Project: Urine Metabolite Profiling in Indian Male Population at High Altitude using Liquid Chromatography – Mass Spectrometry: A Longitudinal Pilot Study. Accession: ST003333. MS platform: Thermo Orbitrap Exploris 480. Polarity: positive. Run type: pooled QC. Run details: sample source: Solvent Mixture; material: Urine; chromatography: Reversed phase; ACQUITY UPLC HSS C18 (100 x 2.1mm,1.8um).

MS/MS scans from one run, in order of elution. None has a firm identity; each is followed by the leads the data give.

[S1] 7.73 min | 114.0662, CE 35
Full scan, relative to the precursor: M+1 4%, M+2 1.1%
strong (>30%): 114.066 [C4H8N3O+ precursor]
medium (5-30%): 44.049 [C2H6N+] 86.071 [C3H8N3+]
weak (<5%): 70.065
What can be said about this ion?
Ion C4H8N3O+, likely [M+H]+ of C4H7N3O; structure open.
Ranked candidates for C4H7N3O [M+H]+: 0.30 Creatinine, CN1CC(=O)NC1=N | 0.70 something else

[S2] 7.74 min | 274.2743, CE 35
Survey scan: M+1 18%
strong (>30%): 274.274 [C16H36NO2+ precursor]
weak (<5%): 57.070 [C4H9+] 69.070 [C5H9+] 70.065 [C4H8N+] 73.028 [C3H5O2+] 81.070 [C6H9+] 86.096 [C5H12N+] 88.076 [C4H10NO+] 93.070 [C7H9+] 95.085 [C7H11+] 102.091 [C5H12NO+] 104.053 106.086 [C4H12NO2+] 119.086 135.116 [C10H15+] 145.101 150.058 161.132 173.133 189.055 212.237 [C14H30N+] 215.179 228.195 228.233 [C14H30NO+] 230.074 256.264 [C16H34NO+] 257.155 257.267
Annotation?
Ion formula C16H36NO2+; adduct and structure open.
Ranked candidates: 0.26 Palmitic acid, CCCCCCCCCCCCCCCC(=O)O as [M+NH4]+ | 0.15 Lauryldiethanolamine, CCCCCCCCCCCCN(CCO)CCO as [M+H]+ | 0.59 something else

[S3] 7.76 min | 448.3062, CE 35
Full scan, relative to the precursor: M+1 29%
strong (>30%): 95.086 [C7H11+] 147.117 [C11H15+] 153.127 [C10H17O+] 161.133 [C12H17+] 203.179 [C15H23+] 224.165 [C13H22NO2+] 231.141 255.211 [C19H27+] 310.261 319.205 [C23H27O+] 356.267
medium (5-30%): 69.070 [C5H9+] 81.070 [C6H9+] 97.101 [C7H13+] 107.086 [C8H11+] 109.101 [C8H13+] 114.066 121.101 [C9H13+] 133.101 [C10H13+] 135.117 [C10H15+] 141.018 [C6H5O4+] 145.101 [C11H13+] 159.117 [C12H15+] 221.190 [C15H25O+] 256.214 309.258 [C23H33+] 338.256 431.259
What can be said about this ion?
Ion C26H42NO5+, likely [M+H]+ of C26H41NO5; structure open. This scan alone may not settle the call.
Ranked candidates for C26H41NO5 [M+H]+: 0.11 CC(CCC(=O)NCC(=O)O)C1CCC2C3CCC4CC(O)CCC4(C)C3CC(=O)C12C (in silico) | 0.89 something else

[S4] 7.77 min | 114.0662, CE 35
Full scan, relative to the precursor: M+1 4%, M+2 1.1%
strong (>30%): 114.066 [C4H8N3O+ precursor]
medium (5-30%): 44.050 [C2H6N+] 86.071 [C3H8N3+]
weak (<5%): 70.065
Annotation?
Ion C4H8N3O+, likely [M+H]+ of C4H7N3O; structure open.
Ranked candidates for C4H7N3O [M+H]+: 0.31 Creatinine, CN1CC(=O)NC1=N | 0.69 something else

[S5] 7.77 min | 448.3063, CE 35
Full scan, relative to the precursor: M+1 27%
strong (>30%): 145.101 [C11H13+] 255.211 [C19H27+] 309.258 [C23H33+] 337.253 [C24H33O+] 355.263 [C24H35O2+]
medium (5-30%): 95.086 [C7H11+] 107.086 [C8H11+] 109.101 [C8H13+] 123.117 [C9H15+] 135.117 [C10H15+] 147.117 [C11H15+] 149.133 [C11H17+] 153.128 [C10H17O+] 159.117 [C12H15+] 161.132 [C12H17+] 173.133 [C13H17+] 199.148 [C15H19+] 201.164 [C15H21+] 215.179 [C16H23+] 224.165 [C13H22NO2+] 231.141 237.185 [C15H25O2+] 245.154 [C16H21O2+] 310.261 319.206 [C23H27O+] 319.242 [C24H31+] 356.267 431.257
What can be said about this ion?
Ion C26H42NO5+, likely [M+H]+ of C26H41NO5; structure open. Likely class: Steroids and steroid derivatives.
Ranked candidates for C26H41NO5 [M+H]+: 0.15 CC(=CCC(=O)NCC(=O)O)C1CCC2C3C(O)CC4CC(O)CCC4(C)C3CCC12C (in silico) | 0.85 something else

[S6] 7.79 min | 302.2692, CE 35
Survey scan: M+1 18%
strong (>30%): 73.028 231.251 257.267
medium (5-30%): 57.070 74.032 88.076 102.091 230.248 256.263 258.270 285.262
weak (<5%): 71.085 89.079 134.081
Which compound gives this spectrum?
Ion formula C17H36NO3+; adduct and structure open. This scan alone may not settle the call. Much of the strong signal is not assigned to this ion.

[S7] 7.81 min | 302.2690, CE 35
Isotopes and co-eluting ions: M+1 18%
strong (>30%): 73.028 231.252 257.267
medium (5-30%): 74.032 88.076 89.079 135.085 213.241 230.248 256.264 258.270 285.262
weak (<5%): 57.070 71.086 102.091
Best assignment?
Ion formula C17H36NO3+; adduct and structure open. This scan alone may not settle the call. Much of the strong signal is not assigned to this ion.

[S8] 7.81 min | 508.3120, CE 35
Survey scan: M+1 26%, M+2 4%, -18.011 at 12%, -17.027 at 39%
strong (>30%): 81.070 [C6H9+] 95.086 [C7H11+] 114.066 279.233 [C18H31O2+] 280.235
medium (5-30%): 67.054 [C5H7+] 82.073 83.086 [C6H11+] 96.089 97.101 [C7H13+] 107.086 [C8H11+] 109.101 [C8H13+] 110.104 121.102 [C9H13+] 123.117 [C9H15+] 125.096 [C8H13O+] 135.117 [C10H15+] 137.133 [C10H17+] 139.112 [C9H15O+] 140.115 141.018 [C6H5O4+] 173.132 [C13H17+] 185.117 [C10H17O3+] 244.215 261.222 262.224 333.204 333.241
Best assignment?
Ion formula probably C24H46NO10+.
Ranked candidates for C24H42O10 [M+NH4]+: 0.20 9-Hydroxy-10-O-glucuronoside-12Z-octadecenoate, CCCCCC=CCC(OC1OC(C(=O)O)C(O)C(O)C1O)C(O)CCCCCCCC(=O)O | 0.15 12-Hydroxy-13-O-glucuronoside-octadec-9Z-enoate, CCCCCC(O)C(CC=CCCCCCCCC(=O)O)OC1OC(C(=O)O)C(O)C(O)C1O | 0.05 10-Hydroxy-octadec-12Z-enoate-9-glucuronide, CCCCCC=CCC(O)C(CCCCCCCC(=O)O)OC1OC(C(=O)O)C(O)C(O)C1O | 0.60 something else

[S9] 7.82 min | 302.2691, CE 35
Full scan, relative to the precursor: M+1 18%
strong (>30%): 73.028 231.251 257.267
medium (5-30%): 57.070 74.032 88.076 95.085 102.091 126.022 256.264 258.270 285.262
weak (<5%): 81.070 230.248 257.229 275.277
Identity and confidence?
Ion formula C17H36NO3+; adduct and structure open. This scan alone may not settle the call. Much of the strong signal is not assigned to this ion.

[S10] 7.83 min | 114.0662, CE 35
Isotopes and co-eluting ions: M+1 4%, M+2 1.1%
strong (>30%): 114.066 [C4H8N3O+ precursor]
medium (5-30%): 44.050 [C2H6N+] 86.071 [C3H8N3+]
weak (<5%): 70.065
What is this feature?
Ion C4H8N3O+, likely [M+H]+ of C4H7N3O; structure open.
Ranked candidates for C4H7N3O [M+H]+: 0.36 Creatinine, CN1CC(=O)NC1=N | 0.64 something else

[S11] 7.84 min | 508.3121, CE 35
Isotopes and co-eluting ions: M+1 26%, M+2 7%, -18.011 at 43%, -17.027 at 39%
strong (>30%): 81.070 [C6H9+] 95.086 [C7H11+] 114.066 279.232 [C18H31O2+]
medium (5-30%): 67.054 [C5H7+] 69.070 [C5H9+] 71.049 [C4H7O+] 83.086 [C6H11+] 109.101 [C8H13+] 121.101 [C9H13+] 123.081 [C8H11O+] 123.117 [C9H15+] 125.096 [C8H13O+] 135.117 [C10H15+] 137.132 [C10H17+] 139.112 [C9H15O+] 141.018 [C6H5O4+] 147.117 [C11H15+] 155.106 [C9H15O2+] 161.132 [C12H17+] 173.133 [C13H17+] 233.227 [C17H29+] 243.211 [C18H27+] 255.211 [C19H27+] 261.221 [C18H29O+] 262.224 280.235 333.203
What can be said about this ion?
Ion C24H46NO10+, likely [M+NH4]+ of C24H42O10; structure open. Likely class: Fatty Acyls. This scan alone may not settle the call.
Ranked candidates for C24H42O10 [M+NH4]+: 0.10 12-Hydroxy-13-O-glucuronoside-octadec-9Z-enoate, CCCCCC(O)C(CC=CCCCCCCCC(=O)O)OC1OC(C(=O)O)C(O)C(O)C1O | 0.10 12-O-Glucuronoside-13-hydroxyoctadec-9Z-enoate, CCCCCC(OC1OC(C(=O)O)C(O)C(O)C1O)C(O)CC=CCCCCCCCC(=O)O | 0.05 9-Hydroxy-10-O-glucuronoside-12Z-octadecenoate, CCCCCC=CCC(OC1OC(C(=O)O)C(O)C(O)C1O)C(O)CCCCCCCC(=O)O | 0.04 10-Hydroxy-octadec-12Z-enoate-9-glucuronide, CCCCCC=CCC(O)C(CCCCCCCC(=O)O)OC1OC(C(=O)O)C(O)C(O)C1O | 0.71 something else

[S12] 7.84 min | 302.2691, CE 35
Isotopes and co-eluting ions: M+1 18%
strong (>30%): 73.028 [C3H5O2+] 231.251 257.267
medium (5-30%): 57.070 [C4H9+] 71.086 [C5H11+] 81.070 [C6H9+] 85.028 [C4H5O2+] 88.076 [C4H10NO+] 95.086 [C7H11+] 107.086 [C8H11+] 109.101 [C8H13+] 119.086 [C9H11+] 121.101 [C9H13+] 126.022 130.050 133.101 [C10H13+] 135.117 [C10H15+] 147.117 [C11H15+] 148.060 159.117 [C12H15+] 161.133 [C12H17+] 175.148 230.248 [C14H32NO+] 256.264 [C16H34NO+] 257.230 258.270 285.185 285.262
Best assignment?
Ion C17H36NO3+, likely [M+H]+ of C17H35NO3; structure open. This scan alone may not settle the call.

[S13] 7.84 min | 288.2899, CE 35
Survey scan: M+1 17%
strong (>30%): 88.076 106.086 271.283
medium (5-30%): 57.070 [C4H9+] 58.073 70.065 71.086 [C5H11+] 85.101 [C6H13+] 89.079 102.091 105.070 107.090 133.101 145.101 245.267 272.285
weak (<5%): 69.070 [C5H9+] 73.028 [C3H5O2+] 81.070 [C6H9+] 86.104 95.086 [C7H11+] 103.095 107.086 [C8H11+] 119.086 201.055 271.169
Best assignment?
Ion formula C17H38NO2+; adduct and structure open.

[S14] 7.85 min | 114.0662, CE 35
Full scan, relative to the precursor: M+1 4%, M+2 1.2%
strong (>30%): 114.066 [C4H8N3O+ precursor]
medium (5-30%): 44.049 [C2H6N+] 86.071 [C3H8N3+]
weak (<5%): 70.065
What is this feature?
Ion C4H8N3O+, likely [M+H]+ of C4H7N3O; structure open.
Ranked candidates for C4H7N3O [M+H]+: 0.36 Creatinine, CN1CC(=O)NC1=N | 0.64 something else

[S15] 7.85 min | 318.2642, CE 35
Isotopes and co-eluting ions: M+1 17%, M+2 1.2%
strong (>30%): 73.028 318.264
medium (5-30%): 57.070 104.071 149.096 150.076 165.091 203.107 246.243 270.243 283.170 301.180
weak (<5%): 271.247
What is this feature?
Formula candidates: C17H36NO4+ (score 0.80, explains 73%). Assuming C17H36NO4+: main product ions: 270.243 C16H32NO2+, 246.243 C14H32NO2+, 165.091 C10H13O2+, 150.076 C5H12NO4+, 149.096 C10H13O+, 104.071 C4H10NO2+, 73.028 C3H5O2+, 57.070 C4H9+. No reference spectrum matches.
